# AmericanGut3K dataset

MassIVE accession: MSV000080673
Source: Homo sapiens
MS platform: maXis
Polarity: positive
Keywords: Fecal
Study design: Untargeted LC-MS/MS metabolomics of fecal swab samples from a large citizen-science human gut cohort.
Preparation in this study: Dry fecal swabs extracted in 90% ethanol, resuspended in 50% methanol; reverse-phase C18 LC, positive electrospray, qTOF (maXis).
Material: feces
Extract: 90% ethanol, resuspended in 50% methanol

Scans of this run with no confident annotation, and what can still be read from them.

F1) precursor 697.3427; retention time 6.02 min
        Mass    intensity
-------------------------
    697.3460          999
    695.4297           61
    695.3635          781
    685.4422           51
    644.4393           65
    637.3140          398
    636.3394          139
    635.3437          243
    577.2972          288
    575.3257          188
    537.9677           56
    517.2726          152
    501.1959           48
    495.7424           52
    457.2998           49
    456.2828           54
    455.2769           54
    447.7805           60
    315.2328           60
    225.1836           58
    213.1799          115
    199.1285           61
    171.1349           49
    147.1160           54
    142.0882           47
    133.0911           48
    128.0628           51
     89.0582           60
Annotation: Fragments with one fitting formula: 147.1160 C11H15+.

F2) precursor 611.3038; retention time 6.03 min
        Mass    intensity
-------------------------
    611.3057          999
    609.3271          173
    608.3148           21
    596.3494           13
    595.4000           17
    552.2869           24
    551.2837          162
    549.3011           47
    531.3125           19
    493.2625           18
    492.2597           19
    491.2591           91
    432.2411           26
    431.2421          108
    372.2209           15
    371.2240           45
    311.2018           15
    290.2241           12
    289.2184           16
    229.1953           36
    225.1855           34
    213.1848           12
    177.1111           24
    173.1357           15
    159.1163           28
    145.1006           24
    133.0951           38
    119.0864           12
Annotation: Best ion formula, uncertain: C29H48NaO12+. A better scan would help confirm this.
Annotated peaks: 611.3057 C29H48NaO12+ precursor; 549.3011 C28H46NaO9+ (loss of CH2O3); 491.2591 C25H40NaO8+ (loss of C4H8O4); 431.2421 C23H36NaO6+ (loss of C6H12O6); 311.2018 C21H27O2+; 229.1953 C17H25+; 225.1855 C14H25O2+; 213.1848 C13H25O2+; 177.1111 C8H17O4+; 159.1163 C12H15+; 145.1006 C11H13+

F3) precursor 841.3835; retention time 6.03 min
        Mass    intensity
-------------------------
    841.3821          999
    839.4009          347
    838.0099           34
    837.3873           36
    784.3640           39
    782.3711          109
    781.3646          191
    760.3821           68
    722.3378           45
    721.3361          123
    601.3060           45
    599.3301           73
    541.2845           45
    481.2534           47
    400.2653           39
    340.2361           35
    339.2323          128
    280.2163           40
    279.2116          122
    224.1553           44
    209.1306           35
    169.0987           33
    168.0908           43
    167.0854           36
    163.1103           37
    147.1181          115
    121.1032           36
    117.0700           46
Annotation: Best ion formula, uncertain: C41H54N8NaO10+. A better scan would help confirm this.
Annotated peaks: 841.3821 C41H54N8NaO10+ precursor; 224.1553 C17H20+•; 167.0854 C13H11+; 163.1103 C9H13N3+•; 117.0700 C9H9+

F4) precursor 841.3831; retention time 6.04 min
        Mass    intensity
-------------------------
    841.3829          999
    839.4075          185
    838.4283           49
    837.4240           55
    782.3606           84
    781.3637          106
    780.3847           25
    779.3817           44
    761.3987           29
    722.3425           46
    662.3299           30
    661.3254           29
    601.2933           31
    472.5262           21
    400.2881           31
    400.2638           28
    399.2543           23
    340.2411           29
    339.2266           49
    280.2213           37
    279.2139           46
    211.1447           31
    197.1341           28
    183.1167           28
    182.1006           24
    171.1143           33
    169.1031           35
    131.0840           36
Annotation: Best ion formula, uncertain: C41H54N8NaO10+. A better scan would help confirm this.
Annotated peaks: 841.3829 C41H54N8NaO10+ precursor; 782.3606 C40H51N6NaO9+•; 781.3637 C39H50N8NaO8+ (loss of C2H4O2); 779.3817 C40H52N8NaO7+ (loss of CH2O3); 340.2411 C13H31N7NaO2+; 183.1167 C14H15+; 182.1006 C5H13N5NaO+

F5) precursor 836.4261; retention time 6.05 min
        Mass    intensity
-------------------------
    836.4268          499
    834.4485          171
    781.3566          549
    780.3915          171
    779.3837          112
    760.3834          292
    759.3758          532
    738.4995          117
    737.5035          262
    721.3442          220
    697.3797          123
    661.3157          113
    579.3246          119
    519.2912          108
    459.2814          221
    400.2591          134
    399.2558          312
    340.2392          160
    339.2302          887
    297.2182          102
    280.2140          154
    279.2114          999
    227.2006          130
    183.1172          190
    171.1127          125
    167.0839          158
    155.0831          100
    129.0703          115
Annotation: Fragments with one fitting formula: 129.0703 C10H9+.

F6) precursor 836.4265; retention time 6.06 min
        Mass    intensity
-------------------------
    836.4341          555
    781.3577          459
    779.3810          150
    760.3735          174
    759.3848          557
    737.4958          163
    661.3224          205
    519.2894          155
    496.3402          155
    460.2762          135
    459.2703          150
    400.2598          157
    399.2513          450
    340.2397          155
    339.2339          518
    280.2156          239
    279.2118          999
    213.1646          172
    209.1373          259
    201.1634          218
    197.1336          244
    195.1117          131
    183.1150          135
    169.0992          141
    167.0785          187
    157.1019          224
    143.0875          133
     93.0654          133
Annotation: Unassigned.

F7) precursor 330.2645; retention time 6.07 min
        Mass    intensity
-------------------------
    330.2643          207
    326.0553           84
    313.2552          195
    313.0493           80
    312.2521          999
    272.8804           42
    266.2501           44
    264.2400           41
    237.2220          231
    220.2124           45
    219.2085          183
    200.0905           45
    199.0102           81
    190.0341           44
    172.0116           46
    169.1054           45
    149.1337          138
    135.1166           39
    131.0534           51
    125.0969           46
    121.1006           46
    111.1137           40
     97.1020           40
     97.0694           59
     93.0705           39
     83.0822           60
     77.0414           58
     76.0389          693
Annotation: [M+H]+ of C18H35NO4; a weak lead is 3-hydroxyhexadecanoyl glycine, CCCCCCCCCCCCCC(O)CC(=O)NCC(=O)O or something close to it. A better scan would help confirm this.
Annotated peaks: 330.2643 C18H36NO4+ precursor; 312.2521 C18H34NO3+ (loss of H2O); 237.2220 C16H29O+ (loss of C2H7NO3); 121.1006 C9H13+; 76.0389 C2H6NO2+
Candidates for C18H35NO4 [M+H]+, with the chance of each: 3-hydroxyhexadecanoyl glycine, CCCCCCCCCCCCCC(O)CC(=O)NCC(=O)O: 0.19; other: 0.81

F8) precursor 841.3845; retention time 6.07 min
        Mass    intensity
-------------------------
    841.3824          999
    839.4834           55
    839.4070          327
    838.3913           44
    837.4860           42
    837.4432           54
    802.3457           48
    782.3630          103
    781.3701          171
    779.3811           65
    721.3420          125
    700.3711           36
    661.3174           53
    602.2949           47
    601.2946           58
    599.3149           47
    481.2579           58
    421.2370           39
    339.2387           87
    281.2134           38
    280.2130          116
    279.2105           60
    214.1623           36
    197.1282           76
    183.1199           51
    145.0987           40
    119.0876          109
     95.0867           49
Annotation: Best ion formula, uncertain: C41H54N8NaO10+. A better scan would help confirm this.
Annotated peaks: 841.3824 C41H54N8NaO10+ precursor; 782.3630 C40H51N6NaO9+•; 781.3701 C41H49N8O8+ (loss of H5NaO2); 779.3811 C40H52N8NaO7+ (loss of CH2O3); 279.2105 C21H27+; 197.1282 C10H17N2O2+

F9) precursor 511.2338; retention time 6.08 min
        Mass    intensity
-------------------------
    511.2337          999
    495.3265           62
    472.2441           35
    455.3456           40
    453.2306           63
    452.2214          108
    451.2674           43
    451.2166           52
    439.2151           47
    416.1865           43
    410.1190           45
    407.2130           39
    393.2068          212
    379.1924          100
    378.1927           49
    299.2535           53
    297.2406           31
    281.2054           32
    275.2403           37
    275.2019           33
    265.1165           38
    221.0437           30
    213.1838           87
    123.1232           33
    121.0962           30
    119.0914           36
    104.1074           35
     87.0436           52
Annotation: Precursor loses C5H8O4 to 379.1924. Fragments with one fitting formula: 121.0962 C4H13N2O2+, 104.1074 C5H14NO+, 87.0436 C4H7O2+. Possible markers: 104.1074 (choline).

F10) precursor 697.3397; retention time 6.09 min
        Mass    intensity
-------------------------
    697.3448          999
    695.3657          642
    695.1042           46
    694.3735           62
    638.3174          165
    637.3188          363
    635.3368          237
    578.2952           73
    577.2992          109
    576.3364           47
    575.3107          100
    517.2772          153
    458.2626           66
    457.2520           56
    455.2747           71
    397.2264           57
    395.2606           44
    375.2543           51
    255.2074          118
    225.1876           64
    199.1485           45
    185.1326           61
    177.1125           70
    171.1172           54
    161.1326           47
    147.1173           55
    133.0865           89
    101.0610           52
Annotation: Precursor loses C2H4O2 to 637.3188, C6H12O6 to 517.2772. Fragments with one fitting formula: 171.1172 C13H15+, 161.1326 C12H17+, 147.1173 C11H15+, 133.0865 C6H13O3+.

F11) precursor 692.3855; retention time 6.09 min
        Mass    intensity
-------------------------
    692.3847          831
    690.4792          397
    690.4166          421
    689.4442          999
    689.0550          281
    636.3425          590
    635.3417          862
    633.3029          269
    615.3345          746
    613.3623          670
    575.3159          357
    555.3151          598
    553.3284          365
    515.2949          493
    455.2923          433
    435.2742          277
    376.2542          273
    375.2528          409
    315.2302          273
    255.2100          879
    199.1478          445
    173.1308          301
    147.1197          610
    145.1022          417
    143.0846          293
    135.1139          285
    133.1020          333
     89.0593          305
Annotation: Best ion formula, uncertain: C33H58NO14+. A better scan would help confirm this.

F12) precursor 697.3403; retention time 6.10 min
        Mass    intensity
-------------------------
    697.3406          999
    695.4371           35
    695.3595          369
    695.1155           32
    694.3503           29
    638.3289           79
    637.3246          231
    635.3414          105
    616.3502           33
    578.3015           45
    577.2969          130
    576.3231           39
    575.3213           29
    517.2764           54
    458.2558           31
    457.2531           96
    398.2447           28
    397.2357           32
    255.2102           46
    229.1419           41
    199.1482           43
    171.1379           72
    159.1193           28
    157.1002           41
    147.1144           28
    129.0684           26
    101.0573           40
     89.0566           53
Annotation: Best ion formula, uncertain: C33H54NaO14+. A better scan would help confirm this.
Annotated peaks: 697.3406 C33H54NaO14+ precursor; 637.3246 C33H49O12+ (loss of H5NaO2); 635.3414 C32H52NaO11+ (loss of CH2O3); 576.3231 C30H49NaO9+•; 517.2764 C27H42NaO8+ (loss of C6H12O6); 457.2531 C25H38NaO6+; 397.2357 C23H34NaO4+; 255.2102 C19H27+; 199.1482 C15H19+; 171.1379 C10H19O2+; 157.1002 C12H13+

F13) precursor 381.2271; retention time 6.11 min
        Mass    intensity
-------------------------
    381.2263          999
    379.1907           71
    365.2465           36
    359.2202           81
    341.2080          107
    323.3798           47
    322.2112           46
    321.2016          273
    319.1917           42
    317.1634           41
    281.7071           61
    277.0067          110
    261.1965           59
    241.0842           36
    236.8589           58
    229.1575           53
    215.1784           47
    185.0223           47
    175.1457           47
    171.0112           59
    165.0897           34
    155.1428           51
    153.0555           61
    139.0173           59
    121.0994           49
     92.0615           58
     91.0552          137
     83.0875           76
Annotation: Best ion formula, uncertain: C19H34NaO6+. A better scan would help confirm this.

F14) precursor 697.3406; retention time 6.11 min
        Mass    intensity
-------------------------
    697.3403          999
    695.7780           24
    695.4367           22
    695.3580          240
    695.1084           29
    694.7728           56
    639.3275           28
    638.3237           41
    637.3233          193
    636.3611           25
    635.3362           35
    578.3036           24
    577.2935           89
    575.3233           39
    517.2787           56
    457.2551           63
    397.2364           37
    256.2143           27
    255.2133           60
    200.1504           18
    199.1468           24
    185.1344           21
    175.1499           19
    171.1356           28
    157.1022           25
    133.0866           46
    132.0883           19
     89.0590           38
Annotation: Best ion formula, uncertain: C33H54NaO14+. A better scan would help confirm this.
Annotated peaks: 697.3403 C33H54NaO14+ precursor; 637.3233 C33H49O12+ (loss of H5NaO2); 635.3362 C32H52NaO11+ (loss of CH2O3); 577.2935 C29H46NaO10+ (loss of C4H8O4); 517.2787 C27H42NaO8+ (loss of C6H12O6); 457.2551 C25H38NaO6+; 397.2364 C23H34NaO4+; 199.1468 C15H19+; 133.0866 C6H13O3+; 89.0590 C4H9O2+

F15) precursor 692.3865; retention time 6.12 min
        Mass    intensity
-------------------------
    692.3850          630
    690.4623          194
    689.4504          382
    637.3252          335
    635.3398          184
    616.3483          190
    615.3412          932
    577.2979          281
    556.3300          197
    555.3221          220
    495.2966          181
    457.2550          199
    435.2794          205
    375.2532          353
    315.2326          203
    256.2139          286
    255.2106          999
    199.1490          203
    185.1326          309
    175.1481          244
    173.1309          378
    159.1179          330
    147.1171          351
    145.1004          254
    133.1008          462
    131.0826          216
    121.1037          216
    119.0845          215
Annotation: Best ion formula, uncertain: C33H58NO14+. A better scan would help confirm this.
Annotated peaks: 692.3850 C33H58NO14+ precursor; 637.3252 C29H51NO14+•; 577.2979 C31H45O10+ (loss of C2H13NO4); 556.3300 C25H50NO12+ (loss of C8H8O2); 375.2532 C23H35O4+; 315.2326 C21H31O2+; 255.2106 C19H27+; 199.1490 C15H19+; 185.1326 C14H17+; 175.1481 C13H19+; 147.1171 C11H15+; 145.1004 C11H13+; 133.1008 C10H13+; 119.0845 C9H11+

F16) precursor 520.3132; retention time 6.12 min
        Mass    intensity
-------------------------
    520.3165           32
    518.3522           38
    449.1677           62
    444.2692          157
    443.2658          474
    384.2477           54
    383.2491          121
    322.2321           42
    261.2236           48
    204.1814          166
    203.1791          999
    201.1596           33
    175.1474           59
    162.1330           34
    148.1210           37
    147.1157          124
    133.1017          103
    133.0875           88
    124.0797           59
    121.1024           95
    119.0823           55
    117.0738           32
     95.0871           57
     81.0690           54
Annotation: Best ion formula, uncertain: C25H46NO10+.
Annotated peaks: 520.3165 C25H46NO10+ precursor; 443.2658 C23H39O8+ (loss of C2H7NO2); 203.1791 C15H23+; 175.1474 C13H19+; 147.1157 C11H15+; 133.1017 C10H13+; 81.0690 C6H9+

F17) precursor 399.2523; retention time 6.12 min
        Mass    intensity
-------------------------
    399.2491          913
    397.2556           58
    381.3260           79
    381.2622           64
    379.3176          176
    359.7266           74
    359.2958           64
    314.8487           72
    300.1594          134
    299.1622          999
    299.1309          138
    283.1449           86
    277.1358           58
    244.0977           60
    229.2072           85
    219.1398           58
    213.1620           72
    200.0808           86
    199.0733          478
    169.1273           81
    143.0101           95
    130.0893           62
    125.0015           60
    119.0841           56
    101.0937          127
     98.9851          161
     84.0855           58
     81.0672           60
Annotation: Likely Tri(butoxyethyl)phosphate, CCCCOCCOP(=O)(OCCOCCCC)OCCOCCCC or a close isomer (C18H39O7P, [M+H]+). Likely class: Organic phosphoric acids and derivatives.
Annotated peaks: 399.2491 C18H40O7P+ precursor; 299.1622 C12H28O6P+ (loss of C6H12O); 283.1449 C15H24O3P+ (loss of C3H16O4); 213.1620 C16H21+ (loss of C2H19O7P); 199.0733 C6H16O5P+; 143.0101 C2H8O5P+
Candidates for C18H39O7P [M+H]+, with the chance of each: Tri(butoxyethyl)phosphate, CCCCOCCOP(=O)(OCCOCCCC)OCCOCCCC: 0.54; tris[1-(2-methylpropoxy)ethyl] phosphate, CC(C)COC(C)OP(=O)(OC(C)OCC(C)C)OC(C)OCC(C)C: 0.13; other: 0.33

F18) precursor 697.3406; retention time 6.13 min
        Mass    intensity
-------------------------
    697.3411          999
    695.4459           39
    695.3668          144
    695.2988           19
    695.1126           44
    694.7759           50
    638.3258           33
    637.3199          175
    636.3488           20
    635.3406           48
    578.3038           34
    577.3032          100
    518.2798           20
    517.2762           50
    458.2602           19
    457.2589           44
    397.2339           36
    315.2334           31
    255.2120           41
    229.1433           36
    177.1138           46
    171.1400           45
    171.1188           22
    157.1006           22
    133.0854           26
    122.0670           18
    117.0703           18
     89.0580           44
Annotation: Best ion formula, uncertain: C33H54NaO14+. A better scan would help confirm this.

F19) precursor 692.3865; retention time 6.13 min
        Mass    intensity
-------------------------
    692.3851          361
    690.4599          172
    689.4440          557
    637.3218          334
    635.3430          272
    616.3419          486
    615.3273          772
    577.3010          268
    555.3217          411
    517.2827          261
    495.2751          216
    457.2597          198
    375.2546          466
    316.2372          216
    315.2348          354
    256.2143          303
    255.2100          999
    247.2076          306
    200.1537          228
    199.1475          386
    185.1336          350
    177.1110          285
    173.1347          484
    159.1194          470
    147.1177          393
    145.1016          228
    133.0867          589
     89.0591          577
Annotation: Best ion formula, uncertain: C33H58NO14+. A better scan would help confirm this.
Annotated peaks: 692.3851 C33H58NO14+ precursor; 616.3419 C31H52O12+•; 615.3273 C30H49NO12+•; 577.3010 C31H45O10+ (loss of C2H13NO4); 517.2827 C22H45O13+ (loss of C11H13NO); 316.2372 C21H32O2+•; 255.2100 C19H27+; 199.1475 C15H19+; 177.1110 C8H17O4+; 145.1016 C11H13+; 89.0591 C4H9O2+
